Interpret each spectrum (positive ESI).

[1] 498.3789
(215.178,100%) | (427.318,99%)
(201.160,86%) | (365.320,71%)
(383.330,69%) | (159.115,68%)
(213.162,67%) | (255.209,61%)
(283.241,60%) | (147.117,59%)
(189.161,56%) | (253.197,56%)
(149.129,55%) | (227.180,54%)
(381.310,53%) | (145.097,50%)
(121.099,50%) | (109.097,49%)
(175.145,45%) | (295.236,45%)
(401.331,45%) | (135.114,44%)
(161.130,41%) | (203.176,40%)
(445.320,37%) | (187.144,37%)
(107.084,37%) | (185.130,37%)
Best ion formula, uncertain: C28H52NO6+. It comes off at 312 s.

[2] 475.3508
(421.318,100%) C28H41N2O+ (3 H2O lost) | (139.085,38%)
(295.242,37%) C22H31+ | (422.323,27%)
(167.119,26%) C9H15N2O+ | (169.132,17%)
(159.116,15%) C12H15+ | (423.333,15%)
(253.191,15%) C14H25N2O2+ | (313.225,14%) C20H29N2O+
(185.133,14%) C14H17+ | (311.206,13%)
(213.164,13%) C16H21+ | (363.304,12%) C27H39+
(145.098,11%) C6H13N2O2+ | (187.149,10%) C14H19+
(255.209,8%) | (296.241,8%)
(201.162,8%) C15H21+ | (157.099,8%)
(239.180,7%) C18H23+ | (227.177,7%) C12H23N2O2+
(199.143,7%) C10H19N2O2+ | (211.144,7%) C11H19N2O2+
(161.131,7%) C12H17+ | (241.190,7%) C13H25N2O2+
(133.097,7%) C5H13N2O2+ | (119.083,7%) C4H11N2O2+
Best ion formula, uncertain: C28H47N2O4+. Estimated probability 0.53. It comes off at 316 s.

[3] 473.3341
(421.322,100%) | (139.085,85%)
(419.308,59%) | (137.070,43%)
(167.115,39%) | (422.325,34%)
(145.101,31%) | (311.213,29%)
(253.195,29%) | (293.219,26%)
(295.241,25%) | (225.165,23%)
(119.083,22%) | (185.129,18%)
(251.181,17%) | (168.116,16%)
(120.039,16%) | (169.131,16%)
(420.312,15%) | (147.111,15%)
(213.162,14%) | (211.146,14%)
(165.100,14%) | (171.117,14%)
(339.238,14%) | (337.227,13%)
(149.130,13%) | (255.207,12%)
Small ions: 147.111 C6H15N2O2+, 145.101 C11H13+. No formula scored well. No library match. It comes off at 323 s.

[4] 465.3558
(253.192,100%) C19H25+ | (145.099,63%)
(159.117,59%) C12H15+ | (379.297,56%) C27H39O+ (CH10O4 lost)
(107.085,52%) C8H11+ | (251.178,51%) C19H23+
(271.206,50%) | (361.288,48%) C27H37+
(211.145,44%) | (173.134,40%)
(147.117,40%) C11H15+ | (171.118,39%)
(213.161,38%) | (199.147,36%) C15H19+
(133.102,34%) C10H13+ | (297.214,31%)
(225.162,31%) C17H21+ | (185.135,31%)
(227.176,28%) | (169.102,27%) C13H13+
(197.134,27%) C15H17+ | (183.118,26%) C14H15+
(215.176,26%) | (201.160,26%)
(411.325,25%) C28H43O2+ (3 H2O lost) | (279.212,25%)
(393.318,25%) C28H41O+ (H8O4 lost) | (157.105,24%)
Best ion formula, uncertain: C28H49O5+. Estimated probability 0.78. It comes off at 326 s.

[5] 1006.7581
(459.345,100%) C29H47O4+ | (441.334,52%) C29H45O3+
(517.348,38%) | (477.355,37%)
(460.349,34%) | (512.393,24%)
(427.319,23%) C28H43O3+ | (442.338,18%)
(445.330,15%) C28H45O4+ | (413.304,14%) C27H41O3+
(409.308,13%) C28H41O2+ | (478.361,12%)
(423.324,10%) C29H43O2+ | (377.282,9%) C27H37O+
(463.341,8%) C28H47O5+ | (428.322,7%)
(513.395,7%) | (395.293,7%) C27H39O2+
(391.298,7%) C28H39O+ | (461.352,5%)
(251.177,5%) C19H23+ | (359.271,5%) C27H35+
(446.331,5%) | (410.310,5%)
(187.132,4%) C10H19O3+ | (414.307,4%)
Likely formula C29H50O6 ([2M+NH4]+, ion C58H104NO12+). Likely class: Steroids and steroid derivatives. Another ion of the same compound would help confirm this. Estimated probability 0.86. It comes off at 341 s.

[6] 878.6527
(377.282,100%) C27H37O+ | (395.293,58%) C27H39O2+
(378.287,31%) | (396.295,19%)
(359.272,17%) C27H35+ | (413.299,16%)
(453.296,9%) C29H41O4+ | (360.277,8%) C19H38NO5+
(471.309,8%) C29H43O5+ | (379.294,7%)
(378.241,6%) C25H32NO2+ | (414.304,5%)
Likely CC(CCCC(C)C1CCC2C3C(O)CC4=CC(=O)CCC4(C)C3CCC12C)C(=O)O (C27H42O4, [2M+NH4]+). Another ion of the same compound would help confirm this. Estimated probability 0.71. It comes off at 355 s.

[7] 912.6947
(377.282,100%) | (429.333,70%)
(395.292,52%) | (411.324,43%)
(397.307,37%) | (379.296,37%)
(378.287,26%) | (413.300,20%) C22H41N2O5+
(359.273,20%) C27H35+ | (396.295,20%)
(430.339,19%) | (415.320,17%) C27H43O3+
(482.382,13%) | (412.329,12%)
(447.336,12%) C30H43N2O+ | (380.302,10%)
(398.312,9%) | (453.294,9%) C24H41N2O6+
(433.332,8%) C27H45O4+ | (465.300,8%) C30H41O4+
(360.273,7%) C19H38NO5+ | (448.325,7%) C23H46NO7+
(487.343,6%) C30H47O5+ | (471.309,6%)
(414.305,6%) | (483.383,5%)
(125.093,4%) | (293.230,4%) C15H33O5+
Best ion formula, uncertain: C54H94N3O8+. Another ion of the same compound would help confirm this. Estimated probability 0.70. It comes off at 357 s.

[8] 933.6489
(465.301,100%) | (379.297,94%)
(397.307,84%) | (466.304,29%)
(380.300,29%) | (398.310,25%)
(361.286,18%) | (381.307,11%)
(415.319,10%) | (399.318,8%)
(395.292,8%) | (467.304,7%)
(362.291,6%) | (215.177,5%)
(367.336,4%) | (125.094,4%) C6H14NaO+
Best ion formula, uncertain: C55H90NaO10+. Another ion of the same compound would help confirm this. Estimated probability 0.53. It comes off at 362 s.

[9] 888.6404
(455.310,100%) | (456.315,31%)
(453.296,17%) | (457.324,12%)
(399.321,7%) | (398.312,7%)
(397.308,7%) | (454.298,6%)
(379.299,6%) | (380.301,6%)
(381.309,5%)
Best ion formula, uncertain: C54H88NaO8+. The selected precursor is its M+1 isotope peak. Estimated probability 0.85. It comes off at 362 s.

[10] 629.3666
(217.030,100%) | (453.328,45%)
(199.021,23%) C6H8NaO6+ | (629.366,22%) C34H54NaO9+ (precursor)
(435.324,19%) | (454.328,13%)
(436.328,7%) | (218.039,5%)
(455.297,4%) | (453.210,4%)
Best ion formula, uncertain: C34H54NaO9+. Estimated probability 0.53. It comes off at 372 s.

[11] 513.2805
(199.020,100%) C6H8NaO6+ | (337.252,61%)
(338.258,15%) | (163.000,13%) C6H4NaO4+
(200.026,13%) | (181.010,9%) C6H6NaO5+
(338.209,5%) | (339.268,4%)
Best ion formula, uncertain: C28H42NaO7+. Estimated probability 0.55. It comes off at 376 s.

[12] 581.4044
(141.017,100%) C6H5O4+ | (387.361,79%) C27H47O+
(149.131,48%) | (163.146,36%) C12H19+
(369.349,32%) C27H45+ | (388.361,31%)
(109.099,29%) | (135.115,26%) C10H15+
(205.193,25%) C15H25+ | (217.196,22%) C16H25+
(191.177,22%) | (177.163,22%) C13H21+
(245.225,20%) C18H29+ | (203.175,19%)
(123.113,19%) | (137.131,16%) C10H17+
(223.202,16%) | (95.084,15%) C7H11+
(189.158,14%) | (259.242,14%) C19H31+
(121.098,14%) | (370.350,14%)
(159.029,13%) C6H7O5+ | (291.260,12%)
(277.251,11%) C19H33O+ | (179.177,10%)
(237.218,10%) | (175.150,9%)
Best ion formula, uncertain: C33H57O8+. Estimated probability 0.80. It comes off at 383 s.

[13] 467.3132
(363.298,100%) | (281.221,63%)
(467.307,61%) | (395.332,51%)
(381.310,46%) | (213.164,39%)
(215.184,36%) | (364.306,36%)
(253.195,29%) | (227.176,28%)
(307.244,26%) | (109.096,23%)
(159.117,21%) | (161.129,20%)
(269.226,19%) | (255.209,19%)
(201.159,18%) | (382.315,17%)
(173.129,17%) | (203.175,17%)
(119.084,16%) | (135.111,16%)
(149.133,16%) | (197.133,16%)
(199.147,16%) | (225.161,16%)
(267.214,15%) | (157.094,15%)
Mass differences fit C3H2O3 to 381.310. Small ions: 159.117 C12H15+, 149.133 C11H17+. No formula scored well. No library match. It comes off at 389 s.

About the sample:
Source given for the study: animalia
Acquired on: maXis
Preparation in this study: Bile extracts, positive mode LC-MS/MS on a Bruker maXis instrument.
Material: bile
Method: positive mode LC-MS/MS, maXis
Title: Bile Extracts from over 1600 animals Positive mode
